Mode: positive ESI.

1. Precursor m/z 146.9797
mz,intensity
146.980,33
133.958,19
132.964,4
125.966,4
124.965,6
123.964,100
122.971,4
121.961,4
Reads as inorganic or metal-containing ion. Estimated probability 0.80. Elutes at 628 s.

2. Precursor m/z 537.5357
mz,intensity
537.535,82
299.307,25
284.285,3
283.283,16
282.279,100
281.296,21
Tentatively N-[2-(hexadecanoylamino)ethyl]hexadecanamide, CCCCCCCCCCCCCCCC(=O)NCCNC(=O)CCCCCCCCCCCCCCC or a related isomer (C34H68N2O2, [M+H]+). This scan alone may not settle the call. Estimated probability 0.63. Elutes at 626 s.
Ranked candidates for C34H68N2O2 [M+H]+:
N-[2-(hexadecanoylamino)ethyl]hexadecanamide, CCCCCCCCCCCCCCCC(=O)NCCNC(=O)CCCCCCCCCCCCCCC 0.63
not listed 0.37
Assigned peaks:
537.535 precursor
282.279 C18H36NO+
281.296 C18H37N2+

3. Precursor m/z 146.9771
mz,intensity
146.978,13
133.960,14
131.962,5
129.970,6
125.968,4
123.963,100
Reads as inorganic or metal-containing ion. Estimated probability 0.80. Elutes at 629 s.

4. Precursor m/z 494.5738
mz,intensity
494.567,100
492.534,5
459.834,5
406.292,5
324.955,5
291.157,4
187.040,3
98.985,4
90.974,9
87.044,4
Reads as inorganic or metal-containing ion. Estimated probability 0.65. Elutes at 625 s.

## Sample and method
Organism: Homo sapiens
Acquired on: maXis impact HD
Study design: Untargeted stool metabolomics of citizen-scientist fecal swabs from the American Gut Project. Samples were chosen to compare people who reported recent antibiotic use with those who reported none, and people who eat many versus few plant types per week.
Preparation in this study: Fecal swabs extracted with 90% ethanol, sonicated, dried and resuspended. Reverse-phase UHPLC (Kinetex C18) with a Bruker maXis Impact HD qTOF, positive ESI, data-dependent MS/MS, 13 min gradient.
Material: stool (fecal swab)
Method: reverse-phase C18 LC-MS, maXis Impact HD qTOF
Extract: 90% ethanol-water
Title: American Gut Phase 1 - Metabolomics
Tags: human, stool, fecal, metabolome
MassIVE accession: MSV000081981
